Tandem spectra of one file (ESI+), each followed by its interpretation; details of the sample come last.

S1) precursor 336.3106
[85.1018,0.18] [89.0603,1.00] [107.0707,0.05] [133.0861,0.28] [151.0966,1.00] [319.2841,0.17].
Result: [M+NH4]+ of C18H38O4; probably Triethylene Glycol Monododecyl Ether, CCCCCCCCCCCCOCCOCCOCCO or a near isomer. (p = 0.72). Retention 10.8 min.
Candidates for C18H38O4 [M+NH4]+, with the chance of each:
- Triethylene Glycol Monododecyl Ether, CCCCCCCCCCCCOCCOCCOCCO, p=0.72
- 2-[2-[2-(10-methylundecoxy)ethoxy]ethoxy]ethanol, CC(C)CCCCCCCCCOCCOCCOCCO, p=0.06
- 2-[2-[2-(3-methylundecoxy)ethoxy]ethoxy]ethanol, CCCCCCCCC(C)CCOCCOCCOCCO, p=0.05
- 2-[2-[2-(9-methylundecoxy)ethoxy]ethoxy]ethanol, CCC(C)CCCCCCCCOCCOCCOCCO, p=0.04
- 2-[2-[2-(5-methylundecoxy)ethoxy]ethoxy]ethanol, CCCCCCC(C)CCCCOCCOCCOCCO, p=0.03
- other, p=0.10
Peaks:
- 151.0966 C6H15O4+ loss of C12H27N
- 107.0707 C4H11O3+
- 85.1018 C6H13+

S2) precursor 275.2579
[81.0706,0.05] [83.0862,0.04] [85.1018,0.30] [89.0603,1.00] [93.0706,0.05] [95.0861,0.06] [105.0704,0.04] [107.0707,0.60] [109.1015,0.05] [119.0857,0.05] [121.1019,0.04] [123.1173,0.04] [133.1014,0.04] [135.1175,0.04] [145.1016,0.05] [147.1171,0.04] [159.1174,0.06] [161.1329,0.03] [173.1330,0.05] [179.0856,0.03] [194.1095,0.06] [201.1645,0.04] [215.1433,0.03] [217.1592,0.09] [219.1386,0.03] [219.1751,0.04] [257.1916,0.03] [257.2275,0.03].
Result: Tentatively 2-(2-dodecoxyethoxy)ethanol, CCCCCCCCCCCCOCCOCCO or a related isomer (C16H34O3, [M+H]+). (p = 0.55). Retention 10.9 min.
Candidates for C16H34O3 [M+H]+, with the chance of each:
- 2-(2-dodecoxyethoxy)ethanol, CCCCCCCCCCCCOCCOCCO, p=0.55
- other, p=0.45
Peaks:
- 109.1015 C8H13+ loss of C8H22O3
- 107.0707 C4H11O3+ loss of C12H24
- 95.0861 C7H11+ loss of C9H24O3
- 93.0706 C7H9+ loss of C9H26O3
- 85.1018 C6H13+ loss of C10H22O3
- 81.0706 C6H9+ loss of C10H26O3

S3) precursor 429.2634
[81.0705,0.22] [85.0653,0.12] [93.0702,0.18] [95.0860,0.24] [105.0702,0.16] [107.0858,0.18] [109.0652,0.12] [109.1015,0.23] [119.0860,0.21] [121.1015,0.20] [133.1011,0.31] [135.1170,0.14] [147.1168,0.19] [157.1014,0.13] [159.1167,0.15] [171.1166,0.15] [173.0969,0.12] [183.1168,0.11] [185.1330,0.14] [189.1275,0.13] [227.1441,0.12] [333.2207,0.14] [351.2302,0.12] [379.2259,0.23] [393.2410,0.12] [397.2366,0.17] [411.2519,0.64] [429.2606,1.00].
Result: Fragments with one fitting formula: 157.1014 C12H13+, 147.1168 C11H15+, 135.1170 C10H15+, 121.1015 C9H13+, 119.0860 C9H11+, 109.1015 C8H13+, 109.0652 C7H9O+, 107.0858 C8H11+, 105.0702 C8H9+, 95.0860 C7H11+, 93.0702 C7H9+, 85.0653 C5H9O+, 81.0705 C6H9+. Retention 10.9 min.

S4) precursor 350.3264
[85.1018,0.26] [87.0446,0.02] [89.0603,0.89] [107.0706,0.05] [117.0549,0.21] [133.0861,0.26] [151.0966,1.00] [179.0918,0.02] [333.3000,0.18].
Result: Tentatively 2-[2-(2-tridecoxyethoxy)ethoxy]ethanol, CCCCCCCCCCCCCOCCOCCOCCO or a related isomer (C19H40O4, [M+NH4]+). (p = 0.56). Retention 11.0 min.
Candidates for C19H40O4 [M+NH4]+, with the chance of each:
- 2-[2-(2-tridecoxyethoxy)ethoxy]ethanol, CCCCCCCCCCCCCOCCOCCOCCO, p=0.56
- other, p=0.44
Peaks:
- 333.3000 C19H41O4+ loss of NH3
- 151.0966 C6H15O4+ loss of C13H29N
- 117.0549 C5H9O3+
- 107.0706 C4H11O3+
- 85.1018 C6H13+

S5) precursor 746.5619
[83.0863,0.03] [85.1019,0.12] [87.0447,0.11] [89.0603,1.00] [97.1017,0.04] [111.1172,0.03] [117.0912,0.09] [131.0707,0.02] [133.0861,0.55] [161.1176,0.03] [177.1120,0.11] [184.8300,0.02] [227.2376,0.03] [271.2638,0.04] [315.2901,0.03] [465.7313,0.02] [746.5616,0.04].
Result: Tentatively CCCCCCCCCCCCCOCCOCCOCCOCCOCCOCCOCCOCCOCCOCCOCCOCCO or a related isomer (C37H76O13, [M+NH4]+). (p = 0.50). Retention 11.0 min.
Candidates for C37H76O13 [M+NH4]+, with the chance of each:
- CCCCCCCCCCCCCOCCOCCOCCOCCOCCOCCOCCOCCOCCOCCOCCOCCO, p=0.37
- CC(C)CCCCCCCCCCOCCOCCOCCOCCOCCOCCOCCOCCOCCOCCOCCOCCO, p=0.04
- other, p=0.59
Peaks:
- 746.5616 C37H80NO13+ (precursor)
- 177.1120 C8H17O4+
- 117.0912 C6H13O2+
- 89.0603 C4H9O2+
- 87.0447 C4H7O2+
- 85.1019 C6H13+

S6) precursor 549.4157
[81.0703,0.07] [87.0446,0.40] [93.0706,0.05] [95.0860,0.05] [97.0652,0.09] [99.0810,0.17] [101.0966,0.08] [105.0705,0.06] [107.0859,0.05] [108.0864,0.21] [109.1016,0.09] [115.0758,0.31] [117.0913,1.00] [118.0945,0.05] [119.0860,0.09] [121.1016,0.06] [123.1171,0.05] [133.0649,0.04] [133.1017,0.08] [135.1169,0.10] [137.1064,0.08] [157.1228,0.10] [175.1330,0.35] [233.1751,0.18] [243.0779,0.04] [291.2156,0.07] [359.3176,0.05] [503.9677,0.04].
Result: Candidate ion formulas, none certain: C33H57O6+ (score 0.80, explains 87%). Assuming C33H57O6+: peaks explained: 359.3176 C21H43O4+, 233.1751 C12H25O4+, 175.1330 C9H19O3+, 157.1228 C9H17O2+, 135.1169 C10H15+, 133.0649 C9H9O+, 123.1171 C9H15+, 121.1016 C9H13+, 119.0860 C9H11+, 117.0913 C6H13O2+, 115.0758 C6H11O2+, 109.1016 C8H13+, 107.0859 C8H11+, 105.0705 C8H9+, 101.0966 C6H13O+, 99.0810 C6H11O+, 97.0652 C6H9O+, 95.0860 C7H11+, 93.0706 C7H9+, 87.0446 C4H7O2+, 81.0703 C6H9+. Retention 11.0 min.

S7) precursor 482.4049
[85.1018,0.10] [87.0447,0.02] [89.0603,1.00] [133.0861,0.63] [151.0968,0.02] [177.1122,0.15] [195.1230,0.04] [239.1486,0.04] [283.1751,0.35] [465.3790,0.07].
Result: Likely formula C25H52O7 ([M+NH4]+, ion C25H56NO7+). (p = 0.88). Retention 11.0 min.
Candidates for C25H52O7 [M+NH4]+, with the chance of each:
- CCCCCCCCCCCCCOCCOCCOCCOCCOCCOCCO, p=0.27
- CCCCCCCCCCCC(C)OCCOCCOCCOCCOCCOCCO (in silico), p=0.08
- other, p=0.65
Peaks:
- 465.3790 C25H53O7+ loss of NH3
- 283.1751 C12H27O7+ loss of C13H29N
- 85.1018 C6H13+

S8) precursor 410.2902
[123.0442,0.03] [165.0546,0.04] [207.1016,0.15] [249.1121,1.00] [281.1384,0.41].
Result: Best ion formula, uncertain: C23H40NO5+. This scan alone may not settle the call. Much of the strong signal is not assigned to this ion. Retention 11.0 min.

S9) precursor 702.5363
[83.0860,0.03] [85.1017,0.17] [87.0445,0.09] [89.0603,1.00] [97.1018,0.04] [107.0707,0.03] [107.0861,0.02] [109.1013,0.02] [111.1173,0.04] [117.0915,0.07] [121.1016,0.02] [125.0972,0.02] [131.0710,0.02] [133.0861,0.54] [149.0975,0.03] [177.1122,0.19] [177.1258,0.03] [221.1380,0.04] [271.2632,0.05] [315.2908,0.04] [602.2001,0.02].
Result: Likely formula C35H72O12 ([M+NH4]+, ion C35H76NO12+). (p = 0.79). Retention 11.0 min.
Candidates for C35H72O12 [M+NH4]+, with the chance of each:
- CCCCCCCCCCCCCOCCOCCOCCOCCOCCOCCOCCOCCOCCOCCOCCO, p=0.47
- CC(C)CCCCCCCCCCOCCOCCOCCOCCOCCOCCOCCOCCOCCOCCOCCO, p=0.04
- other, p=0.49
Peaks:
- 315.2908 C19H39O3+
- 271.2632 C17H35O2+
- 177.1122 C8H17O4+
- 117.0915 C6H13O2+
- 97.1018 C7H13+
- 89.0603 C4H9O2+
- 87.0445 C4H7O2+
- 85.1017 C6H13+

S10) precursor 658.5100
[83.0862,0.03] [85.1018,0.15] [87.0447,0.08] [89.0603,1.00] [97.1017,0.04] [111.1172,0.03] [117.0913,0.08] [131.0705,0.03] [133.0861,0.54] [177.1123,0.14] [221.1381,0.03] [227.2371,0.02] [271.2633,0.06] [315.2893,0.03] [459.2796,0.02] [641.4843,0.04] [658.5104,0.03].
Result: Tentatively C13-Alcohol-10-ethoxylate, CCCCCCCCCCCCCOCCOCCOCCOCCOCCOCCOCCOCCOCCOCCO or a related isomer (C33H68O11, [M+NH4]+). (p = 0.52). Retention 11.0 min.
Candidates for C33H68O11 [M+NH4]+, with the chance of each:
- C13-Alcohol-10-ethoxylate, CCCCCCCCCCCCCOCCOCCOCCOCCOCCOCCOCCOCCOCCOCCO, p=0.41
- CC(C)CCCCCCCCCCOCCOCCOCCOCCOCCOCCOCCOCCOCCOCCO, p=0.05
- other, p=0.54
Peaks:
- 658.5104 C33H72NO11+ (precursor)
- 271.2633 C17H35O2+
- 177.1123 C8H17O4+
- 117.0913 C6H13O2+
- 97.1017 C7H13+
- 89.0603 C4H9O2+
- 87.0447 C4H7O2+
- 85.1018 C6H13+

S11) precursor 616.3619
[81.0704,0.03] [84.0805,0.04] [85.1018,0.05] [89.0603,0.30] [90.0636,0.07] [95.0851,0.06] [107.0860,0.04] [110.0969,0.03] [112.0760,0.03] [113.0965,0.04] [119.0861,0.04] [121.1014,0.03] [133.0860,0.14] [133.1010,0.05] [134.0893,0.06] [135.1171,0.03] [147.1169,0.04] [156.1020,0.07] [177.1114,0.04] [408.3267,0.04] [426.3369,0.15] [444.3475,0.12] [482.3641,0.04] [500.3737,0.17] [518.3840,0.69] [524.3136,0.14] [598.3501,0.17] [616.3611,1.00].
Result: Candidate ion formulas, none certain: C31H55NO9P+ (score 0.74, explains 79%); C33H55KNO7+ (score 0.26, explains 82%). If right, neutral C31H54NO9P, [M+H]+. Assuming C31H55NO9P+: fragments: 524.3136 C28H47NO6P+, 518.3840 C31H52NO5+, 444.3475 C28H46NO3+, 408.3267 C28H42NO+, 156.1020 C8H14NO2+, 147.1169 C11H15+, 135.1171 C10H15+, 121.1014 C9H13+, 119.0861 C9H11+, 113.0965 C7H13O+, 112.0760 C6H10NO+, 110.0969 C7H12N+, 107.0860 C8H11+, 95.0851 C7H11+, 85.1018 C6H13+, 84.0805 C5H10N+, 81.0704 C6H9+. Retention 11.0 min.

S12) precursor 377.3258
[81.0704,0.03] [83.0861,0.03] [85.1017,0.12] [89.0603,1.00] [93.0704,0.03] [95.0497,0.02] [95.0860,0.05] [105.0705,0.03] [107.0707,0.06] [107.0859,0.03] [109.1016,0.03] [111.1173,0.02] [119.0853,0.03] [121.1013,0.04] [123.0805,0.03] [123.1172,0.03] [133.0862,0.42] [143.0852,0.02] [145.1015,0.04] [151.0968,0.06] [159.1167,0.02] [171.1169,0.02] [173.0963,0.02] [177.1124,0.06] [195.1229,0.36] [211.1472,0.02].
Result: Tentatively 2-[2-[2-(2-tridecoxyethoxy)ethoxy]ethoxy]ethanol, CCCCCCCCCCCCCOCCOCCOCCOCCO or a related isomer (C21H44O5, [M+H]+). (p = 0.61). Retention 11.0 min.
Candidates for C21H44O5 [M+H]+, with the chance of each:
- 2-[2-[2-(2-tridecoxyethoxy)ethoxy]ethoxy]ethanol, CCCCCCCCCCCCCOCCOCCOCCOCCO, p=0.61
- other, p=0.39
Peaks:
- 195.1229 C8H19O5+ loss of C13H26
- 151.0968 C6H15O4+
- 107.0707 C4H11O3+
- 95.0860 C7H11+
- 85.1017 C6H13+

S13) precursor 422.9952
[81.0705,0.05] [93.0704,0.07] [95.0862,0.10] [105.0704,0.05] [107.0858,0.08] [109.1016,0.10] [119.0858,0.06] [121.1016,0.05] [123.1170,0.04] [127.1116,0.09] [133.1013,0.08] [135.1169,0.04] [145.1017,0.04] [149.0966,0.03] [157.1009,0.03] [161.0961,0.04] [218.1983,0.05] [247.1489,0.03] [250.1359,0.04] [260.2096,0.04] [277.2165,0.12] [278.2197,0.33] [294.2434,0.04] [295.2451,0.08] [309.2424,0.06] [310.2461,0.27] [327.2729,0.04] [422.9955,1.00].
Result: Fragments with one fitting formula: 149.0966 C10H13O+, 135.1169 C10H15+, 123.1170 C9H15+, 121.1016 C9H13+, 119.0858 C9H11+, 109.1016 C8H13+, 107.0858 C8H11+, 105.0704 C8H9+, 95.0862 C7H11+, 93.0704 C7H9+, 81.0705 C6H9+. Retention 11.1 min.

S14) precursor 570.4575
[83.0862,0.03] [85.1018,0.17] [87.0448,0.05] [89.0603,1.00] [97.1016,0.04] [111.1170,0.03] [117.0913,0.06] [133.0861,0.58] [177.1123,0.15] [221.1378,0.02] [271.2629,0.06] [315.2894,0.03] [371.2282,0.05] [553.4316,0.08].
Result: Likely formula C29H60O9 ([M+NH4]+, ion C29H64NO9+). (p = 0.98). Retention 11.1 min.
Candidates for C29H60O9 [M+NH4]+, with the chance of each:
- CCCCCCCCCCCCCOCCOCCOCCOCCOCCOCCOCCOCCO, p=0.24
- CCCCCCCCCCCCOCCOCCOCCOCCOCCOCCOCCOCCOC, p=0.04
- CC(C)CCCCCCCCCCOCCOCCOCCOCCOCCOCCOCCOCCO, p=0.03
- other, p=0.69
Peaks:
- 553.4316 C29H61O9+ loss of NH3
- 371.2282 C16H35O9+ loss of C13H29N
- 177.1123 C8H17O4+
- 117.0913 C6H13O2+
- 97.1016 C7H13+
- 89.0603 C4H9O2+
- 87.0448 C4H7O2+
- 85.1018 C6H13+

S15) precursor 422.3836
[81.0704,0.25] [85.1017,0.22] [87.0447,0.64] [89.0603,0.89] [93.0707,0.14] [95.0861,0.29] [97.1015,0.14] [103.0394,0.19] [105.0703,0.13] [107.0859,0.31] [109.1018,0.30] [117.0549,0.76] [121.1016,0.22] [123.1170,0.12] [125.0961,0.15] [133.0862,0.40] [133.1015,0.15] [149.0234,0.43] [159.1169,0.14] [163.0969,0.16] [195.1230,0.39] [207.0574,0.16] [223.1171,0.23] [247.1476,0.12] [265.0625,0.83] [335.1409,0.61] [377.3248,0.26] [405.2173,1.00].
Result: Best ion formula, uncertain: C23H52NO5+. This spectrum alone may not be enough to confirm it. (p = 0.56). Retention 11.1 min.
Candidates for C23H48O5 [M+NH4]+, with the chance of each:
- 2-[2-[2-(2-pentadecoxyethoxy)ethoxy]ethoxy]ethanol, CCCCCCCCCCCCCCCOCCOCCOCCOCCO, p=0.26
- other, p=0.74
Peaks:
- 195.1230 C8H19O5+
- 163.0969 C7H15O4+
- 159.1169 C12H15+
- 125.0961 C8H13O+
- 123.1170 C9H15+
- 121.1016 C9H13+
- 117.0549 C5H9O3+
- 109.1018 C8H13+
- 107.0859 C8H11+
- 105.0703 C8H9+
- 103.0394 C4H7O3+
- 97.1015 C7H13+
- 95.0861 C7H11+
- 93.0707 C7H9+
- 87.0447 C4H7O2+
- 85.1017 C6H13+
- 81.0704 C6H9+

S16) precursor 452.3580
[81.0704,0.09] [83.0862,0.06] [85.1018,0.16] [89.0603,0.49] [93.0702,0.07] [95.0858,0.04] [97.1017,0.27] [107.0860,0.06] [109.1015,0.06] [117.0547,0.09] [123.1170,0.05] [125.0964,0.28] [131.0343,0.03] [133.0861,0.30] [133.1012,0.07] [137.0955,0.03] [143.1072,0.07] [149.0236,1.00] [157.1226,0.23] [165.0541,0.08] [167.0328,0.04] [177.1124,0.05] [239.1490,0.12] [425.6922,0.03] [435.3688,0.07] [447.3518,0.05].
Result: Likely formula C23H46O7 ([M+NH4]+, ion C23H50NO7+). (p = 0.81). Retention 11.1 min.
Peaks:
- 239.1490 C10H23O6+
- 177.1124 C8H17O4+
- 157.1226 C9H17O2+
- 143.1072 C8H15O2+
- 125.0964 C8H13O+
- 123.1170 C9H15+
- 117.0547 C5H9O3+
- 109.1015 C8H13+
- 107.0860 C8H11+
- 97.1017 C7H13+
- 93.0702 C7H9+
- 89.0603 C4H9O2+
- 85.1018 C6H13+
- 83.0862 C6H11+
- 81.0704 C6H9+

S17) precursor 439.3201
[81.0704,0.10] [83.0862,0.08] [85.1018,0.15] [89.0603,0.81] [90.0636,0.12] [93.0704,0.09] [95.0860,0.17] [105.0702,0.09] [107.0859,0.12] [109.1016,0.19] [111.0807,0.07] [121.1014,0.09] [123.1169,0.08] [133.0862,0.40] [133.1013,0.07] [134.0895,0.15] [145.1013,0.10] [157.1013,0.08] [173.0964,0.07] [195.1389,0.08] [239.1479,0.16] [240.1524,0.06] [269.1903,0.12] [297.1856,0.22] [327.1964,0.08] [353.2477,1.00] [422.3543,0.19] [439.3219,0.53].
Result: Best ion formula, uncertain: C29H43O3+. (p = 0.65). Retention 11.1 min.
Peaks:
- 439.3219 C29H43O3+ (precursor)
- 353.2477 C24H33O2+ loss of C5H10O
- 327.1964 C21H27O3+ loss of C8H16
- 297.1856 C20H25O2+ loss of C9H18O
- 269.1903 C19H25O+ loss of C10H18O2
- 195.1389 C12H19O2+
- 173.0964 C12H13O+
- 157.1013 C12H13+
- 123.1169 C9H15+
- 121.1014 C9H13+
- 111.0807 C7H11O+
- 109.1016 C8H13+
- 107.0859 C8H11+
- 105.0702 C8H9+
- 95.0860 C7H11+
- 93.0704 C7H9+
- 85.1018 C6H13+
- 83.0862 C6H11+
- 81.0704 C6H9+

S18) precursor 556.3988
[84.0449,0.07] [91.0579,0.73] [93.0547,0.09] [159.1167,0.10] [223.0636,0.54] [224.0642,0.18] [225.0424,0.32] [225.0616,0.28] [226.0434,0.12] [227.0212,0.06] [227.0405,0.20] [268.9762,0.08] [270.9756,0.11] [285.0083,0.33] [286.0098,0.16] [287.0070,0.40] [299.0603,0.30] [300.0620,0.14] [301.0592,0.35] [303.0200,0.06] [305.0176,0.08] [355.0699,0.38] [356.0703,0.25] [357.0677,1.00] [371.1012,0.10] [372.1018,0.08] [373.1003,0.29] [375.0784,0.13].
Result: Composition C34H54NO5+; not identified further. This scan alone may not settle the call. Much of the strong signal is not assigned to this ion. Retention 11.1 min.

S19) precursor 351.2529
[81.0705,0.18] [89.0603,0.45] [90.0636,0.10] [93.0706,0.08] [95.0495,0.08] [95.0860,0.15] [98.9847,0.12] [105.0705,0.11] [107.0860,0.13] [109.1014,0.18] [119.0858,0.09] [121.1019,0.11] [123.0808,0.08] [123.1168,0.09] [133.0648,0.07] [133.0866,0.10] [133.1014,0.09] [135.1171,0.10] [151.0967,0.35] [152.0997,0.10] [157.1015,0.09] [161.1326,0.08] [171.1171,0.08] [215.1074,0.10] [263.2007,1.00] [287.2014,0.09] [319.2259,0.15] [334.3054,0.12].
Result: Likely formula C21H34O4 ([M+H]+, ion C21H35O4+). (p = 0.85). Retention 11.2 min.
Peaks:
- 287.2014 C19H27O2+ loss of C2H8O2
- 263.2007 C17H27O2+ loss of C4H8O2
- 171.1171 C13H15+ loss of C8H20O4
- 161.1326 C12H17+ loss of C9H18O4
- 157.1015 C12H13+ loss of C9H22O4
- 151.0967 C6H15O4+
- 135.1171 C10H15+
- 133.0648 C9H9O+
- 123.1168 C9H15+
- 123.0808 C8H11O+
- 121.1019 C9H13+
- 119.0858 C9H11+
- 109.1014 C8H13+
- 107.0860 C8H11+
- 105.0705 C8H9+
- 95.0860 C7H11+
- 95.0495 C6H7O+
- 93.0706 C7H9+
- 81.0705 C6H9+

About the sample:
Source given for the study: environmental samples
Mass spectrometer: Q Exactive
Study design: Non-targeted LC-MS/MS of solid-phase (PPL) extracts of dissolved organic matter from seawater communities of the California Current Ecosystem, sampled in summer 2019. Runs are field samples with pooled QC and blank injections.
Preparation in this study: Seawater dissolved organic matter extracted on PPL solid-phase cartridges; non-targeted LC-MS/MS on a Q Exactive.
Sample: extract: PPL solid-phase extraction; setting: California Current Ecosystem, summer 2019; material: seawater dissolved organic matter, PPL extract
Study: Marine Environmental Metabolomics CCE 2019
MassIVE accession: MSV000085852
